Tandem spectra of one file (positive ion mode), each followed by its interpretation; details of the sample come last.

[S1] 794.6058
mz[184.0730]=205 <C5H15NO4P+>
mz[651.5321]=96
mz[652.5372]=156
mz[653.5404]=999
mz[792.0525]=13
Likely the lipid PC O-38:5 (C46H84NO7P, [M+H]+). A better scan would help confirm this. Confidence 0.78. RT = 407 s

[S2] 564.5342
mz[250.2502]=36
mz[262.2524]=478 <C18H32N+>
mz[264.2689]=80 <C18H34N+>
mz[280.2638]=63 <C18H34NO+>
mz[284.2960]=12
mz[516.5051]=15
mz[528.5135]=96 <C36H66NO+ (loss of 2 H2O)>
mz[546.5245]=999 <C36H68NO2+ (loss of H2O)>
mz[564.5309]=247 <C36H70NO3+ precursor>
A weak lead: Cer 36:2;O2, C36H69NO3, [M+H]+. Confidence 0.58. RT = 420 s

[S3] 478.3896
mz[88.0806]=13
mz[88.1128]=999 <C5H14N+>
mz[167.9959]=13
mz[396.4067]=68
mz[425.1927]=16
mz[476.8585]=28
mz[478.3875]=841 <C29H52NO4+ precursor>
Best ion formula, uncertain: C29H52NO4+. Likely class: Steroids and steroid derivatives. Confidence 0.72. RT = 459 s

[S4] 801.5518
mz[203.1426]=81 <C14H19O+>
mz[219.1736]=999 <C15H23O+>
mz[219.7924]=24
mz[219.9273]=16
mz[220.0275]=29
mz[220.1449]=63 <C12H18N3O+>
mz[560.2759]=19
mz[566.3571]=29
mz[616.3383]=24
mz[672.3975]=34
mz[728.4635]=122 <C44H62N3O6+ (loss of C4H11N)>
mz[784.5249]=429 <C48H70N3O6+ (loss of NH3)>
mz[798.9920]=37
mz[801.5513]=559 <C48H73N4O6+ precursor>
[M+NH4]+ of C48H69N3O6; best candidate, uncertain: Irganox 3114, CC(C)(C)c1cc(Cn2c(=O)n(Cc3cc(C(C)(C)C)c(O)c(C(C)(C)C)c3)c(=O)n(Cc3cc(C(C)(C)C)c(O)c(C(C)(C)C)c3)c2=O)cc(C(C)(C)C)c1O. Likely class: Benzene and substituted derivatives. Confidence 0.66. RT = 335 s.
Structure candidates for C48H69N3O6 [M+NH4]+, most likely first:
0.66 Irganox 3114, CC(C)(C)c1cc(Cn2c(=O)n(Cc3cc(C(C)(C)C)c(O)c(C(C)(C)C)c3)c(=O)n(Cc3cc(C(C)(C)C)c(O)c(C(C)(C)C)c3)c2=O)cc(C(C)(C)C)c1O
0.34 something else

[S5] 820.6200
mz[184.0730]=176 <C5H15NO4P+>
mz[679.5659]=210
mz[762.6008]=246
mz[818.0002]=10
mz[820.6176]=999 <C48H87NO7P+ precursor>
Best ion formula, uncertain: C48H87NO7P+. Confidence 0.80. RT = 434 s

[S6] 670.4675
mz[111.0441]=14
mz[119.0854]=146 <C9H11+>
mz[129.0549]=14
mz[135.0797]=24
mz[239.2372]=123 <C16H31O+>
mz[367.2829]=27
mz[385.2956]=395 <C22H41O5+>
mz[501.3623]=196
mz[519.3658]=600 <C31H51O6+>
mz[533.3398]=13
mz[653.3809]=18
mz[653.4456]=999
mz[670.4698]=771 <C40H64NO7+ precursor>
Best ion formula, uncertain: C40H64NO7+. Confidence 0.62. RT = 305 s

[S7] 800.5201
mz[184.0704]=14
mz[595.4691]=11
mz[617.4508]=125
mz[741.4464]=141 <C41H67NaO8P+ (loss of C3H9N)>
mz[800.5201]=999 <C44H76NNaO8P+ precursor>
A weak lead: PC 36:6, C44H76NO8P, [M+Na]+. Confidence 0.60. RT = 322 s

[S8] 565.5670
mz[281.2949]=50 <C18H37N2+>
mz[282.2772]=145 <C18H36NO+>
mz[299.3060]=51 <C18H39N2O+>
mz[309.3249]=80 <C20H41N2+>
mz[310.3084]=158 <C20H40NO+>
mz[327.3334]=58
mz[547.5357]=6
mz[547.5563]=10 <C36H71N2O+ (loss of H2O)>
mz[563.7576]=12
mz[565.5668]=999 <C36H73N2O2+ precursor>
Likely N-[2-(hexadecanoylamino)ethyl]octadecanamide, CCCCCCCCCCCCCCCCCC(=O)NCCNC(=O)CCCCCCCCCCCCCCC or a close isomer (C36H72N2O2, [M+H]+). Likely class: Fatty Acyls. Confidence 0.73. RT = 461 s.
Structure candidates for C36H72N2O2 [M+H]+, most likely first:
0.73 N-[2-(hexadecanoylamino)ethyl]octadecanamide, CCCCCCCCCCCCCCCCCC(=O)NCCNC(=O)CCCCCCCCCCCCCCC
0.27 something else

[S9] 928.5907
mz[341.3040]=14
mz[651.5343]=999
mz[911.5627]=172 <C49H84O13P+ (loss of NH3)>
mz[928.5844]=233 <C49H87NO13P+ precursor>
A weak lead: PI 40:6, C49H83O13P, [M+NH4]+. Confidence 0.58. RT = 348 s

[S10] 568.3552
mz[327.0764]=56 <C18H16O4P+>
mz[383.1397]=161 <C22H24O4P+>
mz[385.2744]=13
mz[439.2000]=505
mz[495.2639]=381 <C30H40O4P+ (loss of C4H11N)>
mz[551.3284]=999 <C34H48O4P+ (loss of NH3)>
mz[568.3484]=101 <C34H51NO4P+ precursor>
C34H51NO4P+; most likely C34H47O4P as [M+NH4]+. No structure assigned. Confidence 0.90. RT = 336 s.
Structure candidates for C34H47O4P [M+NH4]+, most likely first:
0.22 bis(2,4-ditert-butylphenyl) phenyl phosphate, CC(C)(C)c1ccc(OP(=O)(Oc2ccccc2)Oc2ccc(C(C)(C)C)cc2C(C)(C)C)c(C(C)(C)C)c1
0.12 CC(C)(C)c1ccc(OP(=O)(Oc2ccc(C(C)(C)C)cc2)Oc2ccc(C(C)(C)C)cc2C(C)(C)C)cc1 (in silico)
0.66 something else

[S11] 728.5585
mz[265.2524]=37
mz[292.2998]=60 <C20H38N+>
mz[305.2844]=52 <C21H37O+>
mz[308.2953]=24
mz[337.2722]=21
mz[339.2891]=999 <C21H39O3+>
mz[365.3047]=22
mz[390.2766]=875
mz[462.2980]=150 <C23H45NO6P+>
mz[464.3138]=40
mz[587.5392]=606 <C39H71O3+>
mz[710.5507]=85 <C41H77NO6P+ (loss of H2O)>
mz[726.2350]=27
mz[728.5577]=844 <C41H79NO7P+ precursor>
A weak lead: PE O-36:3, C41H78NO7P, [M+H]+. Confidence 0.55. RT = 434 s

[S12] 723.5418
mz[540.4733]=150 <C34H63NNaO2+>
mz[664.4668]=233 <C36H68NNaO6P+ (loss of C3H9N)>
mz[723.5405]=999 <C39H77N2NaO6P+ precursor>
A weak lead: SM 34:2;O2, C39H77N2O6P, [M+Na]+. Confidence 0.56. RT = 319 s

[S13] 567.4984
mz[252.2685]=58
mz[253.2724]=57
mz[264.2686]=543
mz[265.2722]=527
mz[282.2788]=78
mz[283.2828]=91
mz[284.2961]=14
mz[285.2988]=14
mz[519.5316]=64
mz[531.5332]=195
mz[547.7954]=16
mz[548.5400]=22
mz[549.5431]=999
The ion is C35H67O5+. Another ion of the same compound would help confirm this. Some main peaks are unassigned, so the spectrum may be mixed. RT = 446 s

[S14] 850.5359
mz[184.0729]=15
mz[645.4882]=8
mz[649.5191]=5
mz[650.5212]=19
mz[651.5234]=6
mz[667.4685]=117
mz[791.4606]=128 <C45H69NaO8P+ (loss of C3H9N)>
mz[832.5792]=50
mz[833.5588]=12
mz[850.5377]=999 <C48H78NNaO8P+ precursor>
C48H78NNaO8P+; most likely C48H78NO8P as [M+Na]+. No structure assigned. Likely class: Glycerophospholipids. Confidence 0.87. RT = 325 s

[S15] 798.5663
mz[149.0218]=22
mz[167.0321]=9
mz[184.0722]=88 <C5H15NO4P+>
mz[279.1581]=12 <C16H23O4+>
mz[391.2833]=174 <C24H39O4+>
mz[408.3073]=5
mz[615.4338]=7
mz[615.4976]=9 <C39H67O5+>
mz[643.4546]=7
mz[739.4314]=12
mz[739.4822]=15
mz[740.5287]=40
mz[780.5568]=118 <C44H79NO8P+ (loss of H2O)>
mz[798.5624]=999 <C44H81NO9P+ precursor>
C44H81NO9P+; most likely C44H80NO9P as [M+H]+. No structure assigned. Likely class: Glycerophospholipids. Confidence 0.88. RT = 314 s

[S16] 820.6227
mz[170.0579]=43 <C4H13NO4P+>
mz[184.0729]=331 <C5H15NO4P+>
mz[651.5344]=999
mz[678.5550]=17
mz[679.5546]=159
mz[762.5912]=80
C48H87NO7P+; most likely C48H86NO7P as [M+H]+. No structure assigned. Confidence 0.74. RT = 412 s

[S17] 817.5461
mz[163.1105]=44
mz[219.1731]=89 <C15H23O+>
mz[470.2316]=24 <C30H32NO4+>
mz[526.2885]=19
mz[558.2532]=6
mz[564.3430]=20
mz[576.2694]=134 <C32H38N3O7+>
mz[632.3333]=223 <C36H46N3O7+>
mz[670.3863]=10
mz[688.3943]=568 <C40H54N3O7+>
mz[744.4587]=151 <C44H62N3O7+ (loss of C4H11N)>
mz[782.5195]=7
mz[800.5192]=51 <C48H70N3O7+ (loss of NH3)>
mz[817.5456]=999 <C48H73N4O7+ precursor>
Best ion formula, uncertain: C48H73N4O7+. A better scan would help confirm this. Confidence 0.67. RT = 305 s

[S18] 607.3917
mz[327.0796]=25
mz[383.1391]=68 <C22H24O4P+>
mz[439.2040]=152 <C26H32O4P+>
mz[495.2650]=467 <C30H40O4P+>
mz[551.3285]=421 <C34H48O4P+ (loss of C4H8)>
mz[605.4681]=12
mz[607.3911]=999 <C38H56O4P+ precursor>
C38H56O4P+; most likely C38H55O4P as [M+H]+. No structure assigned. Likely class: Organic phosphoric acids and derivatives. Confidence 0.87. RT = 454 s.
Structure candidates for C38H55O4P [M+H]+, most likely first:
0.16 CC(C)(C)c1ccc(OP(=O)(Oc2ccc(C(C)(C)C)cc2C(C)(C)C)Oc2ccc(C(C)(C)C)cc2C(C)(C)C)cc1 (in silico)
0.04 (2-tert-butylphenyl) bis(2,4-ditert-butylphenyl) phosphate, CC(C)(C)c1ccc(OP(=O)(Oc2ccccc2C(C)(C)C)Oc2ccc(C(C)(C)C)cc2C(C)(C)C)c(C(C)(C)C)c1
0.80 something else

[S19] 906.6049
mz[184.0734]=24
mz[629.5479]=999 <C41H73O4+>
mz[806.5717]=179
mz[889.5790]=146 <C47H86O13P+ (loss of NH3)>
mz[906.5979]=280 <C47H89NO13P+ precursor>
C47H89NO13P+; most likely C47H85O13P as [M+NH4]+. No structure assigned. Likely class: Glycerophospholipids. Confidence 0.89. RT = 366 s

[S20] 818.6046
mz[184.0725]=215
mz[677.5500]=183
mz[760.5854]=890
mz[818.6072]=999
Best ion formula, uncertain: C48H85NO7P+. A better scan would help confirm this. RT = 402 s

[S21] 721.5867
mz[184.0733]=999 <C5H15NO4P+>
mz[185.0763]=78
mz[186.0753]=62
mz[187.0751]=30
mz[238.2567]=27
mz[336.2289]=135 <C16H35NO4P+>
mz[337.2297]=93
mz[385.2710]=176
mz[386.2751]=405
mz[509.2849]=32
mz[580.4771]=138
mz[580.5417]=28
mz[719.1772]=31
mz[719.3021]=54
A weak lead: PC O-31:1, C39H78NO7P, [M+NH4]+. Confidence 0.60. RT = 352 s

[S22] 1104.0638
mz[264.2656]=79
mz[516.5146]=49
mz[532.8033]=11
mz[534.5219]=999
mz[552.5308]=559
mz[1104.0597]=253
Best ion formula, uncertain: C70H139N2O6+. Some main peaks are unassigned, so the spectrum may be mixed. RT = 430 s

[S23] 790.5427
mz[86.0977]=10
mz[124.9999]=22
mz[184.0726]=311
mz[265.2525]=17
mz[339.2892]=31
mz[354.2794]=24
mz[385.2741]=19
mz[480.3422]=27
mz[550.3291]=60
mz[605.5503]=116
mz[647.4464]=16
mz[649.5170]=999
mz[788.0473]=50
Best ion formula, uncertain: C45H77NO8P+. RT = 386 s

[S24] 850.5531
mz[184.0733]=98 <C5H15NO4P+>
mz[341.3059]=18
mz[524.3767]=18
mz[623.5006]=29
mz[651.5350]=999
mz[655.5638]=11
mz[665.5518]=14
mz[708.5335]=11
mz[792.5540]=305 <C45H79NO8P+ (loss of C2H2O2)>
mz[806.5662]=13
mz[832.5884]=158
Best ion formula, uncertain: C47H81NO10P+. A better scan would help confirm this. Confidence 0.64. RT = 358 s.
Structure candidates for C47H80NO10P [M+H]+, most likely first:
0.06 CCC=CCC=CCC=CCC=CCC=CCC=CCCC(=O)OC(COC(=O)CCCCCCCCCCCCCCCCC)COP(=O)(O)OCCNCC(=O)O
0.94 something else

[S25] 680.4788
mz[383.1413]=23
mz[439.2033]=72 <C26H32O4P+>
mz[495.2653]=205 <C30H40O4P+>
mz[551.3285]=294 <C34H48O4P+>
mz[607.3907]=482 <C38H56O4P+ (loss of C4H11N)>
mz[661.3357]=17
mz[663.4526]=999 <C42H64O4P+ (loss of NH3)>
mz[680.4800]=139 <C42H67NO4P+ precursor>
[M+NH4]+ of C42H63O4P, probably Tris(2,4-di-tert-butylphenyl)phosphate, CC(C)(C)c1ccc(OP(=O)(Oc2ccc(C(C)(C)C)cc2C(C)(C)C)Oc2ccc(C(C)(C)C)cc2C(C)(C)C)c(C(C)(C)C)c1. Likely class: Organic phosphoric acids and derivatives. Confidence 0.73. RT = 451 s.
Structure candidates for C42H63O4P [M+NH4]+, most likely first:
0.73 Tris(2,4-di-tert-butylphenyl)phosphate, CC(C)(C)c1ccc(OP(=O)(Oc2ccc(C(C)(C)C)cc2C(C)(C)C)Oc2ccc(C(C)(C)C)cc2C(C)(C)C)c(C(C)(C)C)c1
0.04 tris(3,5-ditert-butylphenyl) phosphate, CC(C)(C)c1cc(OP(=O)(Oc2cc(C(C)(C)C)cc(C(C)(C)C)c2)Oc2cc(C(C)(C)C)cc(C(C)(C)C)c2)cc(C(C)(C)C)c1
0.23 something else

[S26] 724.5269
mz[119.0851]=6
mz[133.1000]=6
mz[203.1786]=21 <C15H23+>
mz[266.2843]=19
mz[269.2261]=18
mz[279.2674]=23 <C19H35O+>
mz[330.2780]=8
mz[361.2735]=504 <C23H37O3+>
mz[364.2606]=307 <C18H39NO4P+>
mz[438.2991]=13
mz[484.2807]=52 <C25H43NO6P+>
mz[583.5064]=192 <C39H67O3+>
mz[706.5140]=26 <C41H73NO6P+ (loss of H2O)>
mz[724.5261]=999 <C41H75NO7P+ precursor>
A weak lead: PE O-36:5, C41H74NO7P, [M+H]+. Confidence 0.59. RT = 397 s

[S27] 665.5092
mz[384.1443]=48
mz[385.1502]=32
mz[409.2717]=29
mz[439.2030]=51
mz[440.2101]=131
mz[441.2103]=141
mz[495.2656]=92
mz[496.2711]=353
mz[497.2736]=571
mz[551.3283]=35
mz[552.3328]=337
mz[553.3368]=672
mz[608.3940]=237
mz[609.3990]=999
The ion is C41H70NaO5+. Another ion of the same compound would help confirm this. RT = 455 s

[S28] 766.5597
mz[577.5181]=999 <C37H69O4+>
mz[625.5108]=29
mz[749.5314]=103 <C40H78O10P+ (loss of NH3)>
mz[766.5546]=190 <C40H81NO10P+ precursor>
C40H81NO10P+; most likely C40H77O10P as [M+NH4]+. No structure assigned. Likely class: Glycerophospholipids. Confidence 0.87. RT = 352 s

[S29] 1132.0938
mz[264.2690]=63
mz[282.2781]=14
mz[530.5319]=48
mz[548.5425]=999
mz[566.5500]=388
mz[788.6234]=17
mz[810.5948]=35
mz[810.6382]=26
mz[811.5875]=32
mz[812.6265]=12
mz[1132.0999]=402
Best ion formula, uncertain: C72H143N2O6+. Some main peaks are unassigned, so the spectrum may be mixed. RT = 448 s

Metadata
Organism: Mus musculus
Health: muscular dystrophy model
Genotype: mdx/mTR mutant
Material: tibialis anterior skeletal muscle
Method: positive mode
Study: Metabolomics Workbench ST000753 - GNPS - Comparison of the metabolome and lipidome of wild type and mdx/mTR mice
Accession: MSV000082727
